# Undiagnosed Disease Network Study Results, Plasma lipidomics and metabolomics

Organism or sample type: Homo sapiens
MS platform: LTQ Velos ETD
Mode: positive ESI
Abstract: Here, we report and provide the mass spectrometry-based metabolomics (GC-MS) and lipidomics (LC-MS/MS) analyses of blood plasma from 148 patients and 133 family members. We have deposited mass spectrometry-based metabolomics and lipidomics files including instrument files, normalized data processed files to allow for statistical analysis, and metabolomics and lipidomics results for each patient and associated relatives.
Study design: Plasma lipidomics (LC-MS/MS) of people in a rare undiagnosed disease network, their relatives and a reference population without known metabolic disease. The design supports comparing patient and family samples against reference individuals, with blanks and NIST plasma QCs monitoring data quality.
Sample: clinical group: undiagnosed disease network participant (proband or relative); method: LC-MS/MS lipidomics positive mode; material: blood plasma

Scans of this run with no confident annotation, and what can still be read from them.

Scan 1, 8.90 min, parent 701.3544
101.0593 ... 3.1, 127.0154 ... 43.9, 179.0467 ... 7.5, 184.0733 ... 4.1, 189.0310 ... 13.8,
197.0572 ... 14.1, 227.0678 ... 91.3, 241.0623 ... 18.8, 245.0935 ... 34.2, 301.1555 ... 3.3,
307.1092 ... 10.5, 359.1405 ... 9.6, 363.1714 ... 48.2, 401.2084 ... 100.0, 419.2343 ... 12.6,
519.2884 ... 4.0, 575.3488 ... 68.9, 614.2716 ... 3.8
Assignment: Assigned ions: 575.3488 C33H52O6P+, 401.2084 C20H34O6P+, 227.0678 C7H16O6P+. Tentative composition C35H59O10P2+. (p = 0.56)

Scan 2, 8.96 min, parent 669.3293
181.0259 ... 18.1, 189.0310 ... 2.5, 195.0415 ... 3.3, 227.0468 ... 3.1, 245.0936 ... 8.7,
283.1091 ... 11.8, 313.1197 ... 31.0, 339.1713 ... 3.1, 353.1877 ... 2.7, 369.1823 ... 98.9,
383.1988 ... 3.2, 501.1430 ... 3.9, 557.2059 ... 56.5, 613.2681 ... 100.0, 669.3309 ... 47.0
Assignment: Mass differences fit C4H8 to 613.2681. Tentative formulas, best first: C41H46N2NaO5+ (score 0.13, explains 100%). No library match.

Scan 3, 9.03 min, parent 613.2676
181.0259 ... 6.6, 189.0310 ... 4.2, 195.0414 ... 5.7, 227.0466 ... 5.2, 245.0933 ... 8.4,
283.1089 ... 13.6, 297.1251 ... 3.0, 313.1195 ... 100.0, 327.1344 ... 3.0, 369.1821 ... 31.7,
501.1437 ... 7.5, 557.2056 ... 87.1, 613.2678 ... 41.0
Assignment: Mass differences fit C4H8 to 557.2056. Tentative formulas, best first: C30H47O9P2+ (score 0.15, explains 100%). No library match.

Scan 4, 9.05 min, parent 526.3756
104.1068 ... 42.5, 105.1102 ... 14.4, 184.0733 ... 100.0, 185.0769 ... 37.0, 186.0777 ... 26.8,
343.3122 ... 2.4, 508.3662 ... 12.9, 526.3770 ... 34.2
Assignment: Mass differences fit H2O to 508.3662. Composition C26H55NO7P+; not identified further. The selected precursor is its M+2 isotope peak. (p = 0.96)

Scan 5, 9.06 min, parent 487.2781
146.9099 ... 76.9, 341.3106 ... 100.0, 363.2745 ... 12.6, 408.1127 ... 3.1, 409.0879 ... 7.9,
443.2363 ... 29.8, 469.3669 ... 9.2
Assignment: Tentative composition C23H45NaO7P+. A better scan would help confirm this.

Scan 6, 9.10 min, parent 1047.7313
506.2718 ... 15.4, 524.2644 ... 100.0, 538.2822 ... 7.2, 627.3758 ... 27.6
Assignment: Tentative composition C52H109N2O14P2+. A better scan would help confirm this. Much of the strong signal is not assigned to this ion.

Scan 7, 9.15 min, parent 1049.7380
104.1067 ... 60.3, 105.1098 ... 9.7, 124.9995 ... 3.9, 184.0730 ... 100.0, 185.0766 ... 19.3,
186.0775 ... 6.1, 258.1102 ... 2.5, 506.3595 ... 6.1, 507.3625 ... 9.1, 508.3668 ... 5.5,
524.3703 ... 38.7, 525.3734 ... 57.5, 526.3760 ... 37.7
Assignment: Tentative composition C52H109N2O14P2+. The selected precursor is its M+2 isotope peak. (p = 0.60)

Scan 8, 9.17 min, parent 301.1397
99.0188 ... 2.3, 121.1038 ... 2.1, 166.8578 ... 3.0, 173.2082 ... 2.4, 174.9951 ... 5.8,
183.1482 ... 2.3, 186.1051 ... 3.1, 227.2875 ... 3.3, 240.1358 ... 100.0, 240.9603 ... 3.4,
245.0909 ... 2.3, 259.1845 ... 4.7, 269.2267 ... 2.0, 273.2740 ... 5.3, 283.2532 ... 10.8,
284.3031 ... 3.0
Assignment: [M+Na]+ of C16H22O4; a weak lead is 2-O-butan-2-yl 1-O-butyl benzene-1,2-dicarboxylate, CCCCOC(=O)c1ccccc1C(=O)OC(C)CC or something close to it. Likely class: Benzene and substituted derivatives. Another ion of the same compound would help confirm this. (p = 0.51)

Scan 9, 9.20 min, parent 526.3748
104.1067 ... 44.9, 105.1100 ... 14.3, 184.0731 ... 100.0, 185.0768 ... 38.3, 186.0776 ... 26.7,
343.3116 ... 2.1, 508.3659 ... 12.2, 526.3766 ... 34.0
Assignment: Mass differences fit H2O to 508.3659. Tentative composition C26H55NO7P+. The selected precursor is its M+2 isotope peak. (p = 0.80)

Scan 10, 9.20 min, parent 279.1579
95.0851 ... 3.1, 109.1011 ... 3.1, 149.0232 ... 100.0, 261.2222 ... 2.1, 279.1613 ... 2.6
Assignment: [M+H]+ of C16H22O4; a weak lead is Dibutyl phthalate, CCCCOC(=O)c1ccccc1C(=O)OCCCC or something close to it. Likely class: Benzene and substituted derivatives. (p = 0.52).
Possible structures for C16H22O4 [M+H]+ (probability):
0.52 Dibutyl phthalate, CCCCOC(=O)c1ccccc1C(=O)OCCCC
0.07 Diisobutyl phthalate, CC(C)COC(=O)c1ccccc1C(=O)OCC(C)C
0.05 MEHP, CCCCC(CC)COC(=O)c1ccccc1C(=O)O
0.36 other

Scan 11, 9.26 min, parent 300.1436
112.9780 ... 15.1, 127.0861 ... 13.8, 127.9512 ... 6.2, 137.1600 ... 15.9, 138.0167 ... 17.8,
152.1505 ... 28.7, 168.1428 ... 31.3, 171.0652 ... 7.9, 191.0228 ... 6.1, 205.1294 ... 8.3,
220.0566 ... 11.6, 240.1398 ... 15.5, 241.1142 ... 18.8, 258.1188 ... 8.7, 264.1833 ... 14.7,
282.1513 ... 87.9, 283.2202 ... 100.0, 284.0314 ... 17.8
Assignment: By mass alone: 171.0652 C8H11O4+, 127.0861 C6H11N2O+. No formula scored well. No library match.

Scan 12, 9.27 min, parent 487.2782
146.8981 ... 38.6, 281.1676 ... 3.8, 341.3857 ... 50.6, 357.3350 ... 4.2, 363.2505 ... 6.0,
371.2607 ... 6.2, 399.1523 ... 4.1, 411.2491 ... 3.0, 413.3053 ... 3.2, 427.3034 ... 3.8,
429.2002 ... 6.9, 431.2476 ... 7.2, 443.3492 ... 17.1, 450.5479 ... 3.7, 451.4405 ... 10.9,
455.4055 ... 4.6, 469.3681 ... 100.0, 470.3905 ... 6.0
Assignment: Tentative composition C23H45NaO7P+. A better scan would help confirm this. Much of the strong signal is not assigned to this ion.

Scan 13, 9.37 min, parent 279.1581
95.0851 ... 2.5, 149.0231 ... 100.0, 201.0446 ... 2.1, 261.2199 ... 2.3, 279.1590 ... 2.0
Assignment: [M+H]+ of C16H22O4; a weak lead is Dibutyl phthalate, CCCCOC(=O)c1ccccc1C(=O)OCCCC or something close to it. Likely class: Benzene and substituted derivatives. (p = 0.52).
Possible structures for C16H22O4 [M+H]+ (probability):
0.52 Dibutyl phthalate, CCCCOC(=O)c1ccccc1C(=O)OCCCC
0.07 Diisobutyl phthalate, CC(C)COC(=O)c1ccccc1C(=O)OCC(C)C
0.05 MEHP, CCCCC(CC)COC(=O)c1ccccc1C(=O)O
0.36 other

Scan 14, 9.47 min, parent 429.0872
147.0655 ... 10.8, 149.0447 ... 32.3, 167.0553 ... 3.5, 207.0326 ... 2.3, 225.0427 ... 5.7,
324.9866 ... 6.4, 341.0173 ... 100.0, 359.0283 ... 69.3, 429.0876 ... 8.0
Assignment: Reads as siloxane background ion. (p = 0.95)

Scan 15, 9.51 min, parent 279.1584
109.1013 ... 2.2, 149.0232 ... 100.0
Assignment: Ion C16H23O4+, likely [M+H]+ of C16H22O4; structure open. (p = 0.97).
Possible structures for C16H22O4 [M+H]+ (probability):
0.30 Dibutyl phthalate, CCCCOC(=O)c1ccccc1C(=O)OCCCC
0.11 Diisobutyl phthalate, CC(C)COC(=O)c1ccccc1C(=O)OCC(C)C
0.07 MEHP, CCCCC(CC)COC(=O)c1ccccc1C(=O)O
0.05 Octyl hydrogen phthalate, CCCCCCCCOC(=O)c1ccccc1C(=O)O
0.47 other

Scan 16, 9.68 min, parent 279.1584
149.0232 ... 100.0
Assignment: [M+H]+ of C16H22O4; a weak lead is Dibutyl phthalate, CCCCOC(=O)c1ccccc1C(=O)OCCCC or something close to it. (p = 0.52).
Possible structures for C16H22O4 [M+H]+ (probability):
0.52 Dibutyl phthalate, CCCCOC(=O)c1ccccc1C(=O)OCCCC
0.07 Diisobutyl phthalate, CC(C)COC(=O)c1ccccc1C(=O)OCC(C)C
0.05 MEHP, CCCCC(CC)COC(=O)c1ccccc1C(=O)O
0.36 other

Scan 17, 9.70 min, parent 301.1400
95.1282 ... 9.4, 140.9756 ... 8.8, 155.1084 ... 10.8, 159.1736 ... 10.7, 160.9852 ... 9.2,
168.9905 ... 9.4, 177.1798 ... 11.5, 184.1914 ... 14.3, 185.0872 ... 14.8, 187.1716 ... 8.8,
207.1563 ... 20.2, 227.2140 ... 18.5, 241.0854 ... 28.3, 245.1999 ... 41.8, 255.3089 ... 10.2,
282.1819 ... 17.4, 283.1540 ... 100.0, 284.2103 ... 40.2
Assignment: Composition C16H22NaO4+; not identified further. Another ion of the same compound would help confirm this.

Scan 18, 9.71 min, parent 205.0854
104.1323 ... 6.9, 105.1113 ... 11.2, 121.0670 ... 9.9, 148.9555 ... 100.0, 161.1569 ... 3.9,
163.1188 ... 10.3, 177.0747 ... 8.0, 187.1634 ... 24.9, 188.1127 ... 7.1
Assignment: Tentative composition C12H13O3+. A better scan would help confirm this. Much of the strong signal is not assigned to this ion.

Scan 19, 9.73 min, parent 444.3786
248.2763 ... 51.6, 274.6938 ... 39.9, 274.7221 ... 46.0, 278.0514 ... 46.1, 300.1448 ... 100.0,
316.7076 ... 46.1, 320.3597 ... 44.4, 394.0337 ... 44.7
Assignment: Reads as siloxane background ion. A better scan would help confirm this. (p = 0.93)

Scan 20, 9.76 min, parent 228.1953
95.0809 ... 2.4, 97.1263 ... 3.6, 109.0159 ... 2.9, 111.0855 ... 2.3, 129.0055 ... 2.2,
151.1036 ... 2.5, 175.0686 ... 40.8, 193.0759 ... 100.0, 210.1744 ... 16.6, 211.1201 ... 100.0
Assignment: Tentative composition C13H26NO2+. A better scan would help confirm this. Much of the strong signal is not assigned to this ion.

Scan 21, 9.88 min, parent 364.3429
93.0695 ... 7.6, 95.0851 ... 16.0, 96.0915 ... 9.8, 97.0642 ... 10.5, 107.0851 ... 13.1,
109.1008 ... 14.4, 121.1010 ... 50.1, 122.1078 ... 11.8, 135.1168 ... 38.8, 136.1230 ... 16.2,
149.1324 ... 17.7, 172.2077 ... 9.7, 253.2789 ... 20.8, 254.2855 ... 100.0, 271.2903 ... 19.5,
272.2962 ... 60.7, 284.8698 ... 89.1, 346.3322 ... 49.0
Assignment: Mass differences fit H2O to 346.3322. By mass alone: 149.1324 C11H17+, 135.1168 C10H15+, 121.1010 C9H13+, 109.1008 C8H13+, 107.0851 C8H11+, 95.0851 C7H11+, 93.0695 C7H9+. No formula scored well. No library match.

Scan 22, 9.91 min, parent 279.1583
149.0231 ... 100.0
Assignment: [M+H]+ of C16H22O4; a weak lead is Dibutyl phthalate, CCCCOC(=O)c1ccccc1C(=O)OCCCC or something close to it. (p = 0.52).
Possible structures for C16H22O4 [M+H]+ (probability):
0.52 Dibutyl phthalate, CCCCOC(=O)c1ccccc1C(=O)OCCCC
0.07 Diisobutyl phthalate, CC(C)COC(=O)c1ccccc1C(=O)OCC(C)C
0.05 MEHP, CCCCC(CC)COC(=O)c1ccccc1C(=O)O
0.36 other

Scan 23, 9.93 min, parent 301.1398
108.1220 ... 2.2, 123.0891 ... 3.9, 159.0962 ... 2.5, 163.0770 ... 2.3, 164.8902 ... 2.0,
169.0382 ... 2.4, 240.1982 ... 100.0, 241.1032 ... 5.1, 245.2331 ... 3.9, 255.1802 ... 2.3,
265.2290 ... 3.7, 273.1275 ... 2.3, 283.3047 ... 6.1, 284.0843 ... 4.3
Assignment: Composition C16H22NaO4+; not identified further. Another ion of the same compound would help confirm this.

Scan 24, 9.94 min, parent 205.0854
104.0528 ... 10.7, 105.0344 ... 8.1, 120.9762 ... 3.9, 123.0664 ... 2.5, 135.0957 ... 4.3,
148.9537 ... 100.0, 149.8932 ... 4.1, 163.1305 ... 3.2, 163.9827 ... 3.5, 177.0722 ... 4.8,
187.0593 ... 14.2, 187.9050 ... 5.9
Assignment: Tentative composition C12H13O3+. A better scan would help confirm this. Much of the strong signal is not assigned to this ion.

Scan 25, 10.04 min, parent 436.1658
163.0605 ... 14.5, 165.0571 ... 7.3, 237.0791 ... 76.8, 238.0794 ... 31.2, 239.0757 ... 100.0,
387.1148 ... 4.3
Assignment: Tentative composition C24H23FN3O4+. A better scan would help confirm this.
